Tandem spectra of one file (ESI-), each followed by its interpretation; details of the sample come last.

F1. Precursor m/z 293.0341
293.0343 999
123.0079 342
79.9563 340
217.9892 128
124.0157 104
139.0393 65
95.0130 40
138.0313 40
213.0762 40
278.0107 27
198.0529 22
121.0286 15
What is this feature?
C10H13O8S-; most likely C10H14O8S as [M-H]-. No structure assigned. RT = 275 s

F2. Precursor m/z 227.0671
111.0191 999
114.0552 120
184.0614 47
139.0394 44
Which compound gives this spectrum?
Ion formula C9H11N2O5-; adduct and structure open. RT = 323 s

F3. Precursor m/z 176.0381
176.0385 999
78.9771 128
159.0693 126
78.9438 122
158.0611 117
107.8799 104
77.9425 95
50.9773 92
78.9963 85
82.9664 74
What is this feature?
Likely inorganic or metal-containing ion. RT = 323 s

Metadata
Organism: Homo sapiens
Acquired on: Thermo Q Exactive HF hybrid Orbitrap
Sample: material: feces; time: infancy; clinical group: peanut allergic; allergic infant: Allergic infant; chromatography: HILIC; SeQuant ZIC-pHILIC (150 x 2.1 mm,5um)
Project: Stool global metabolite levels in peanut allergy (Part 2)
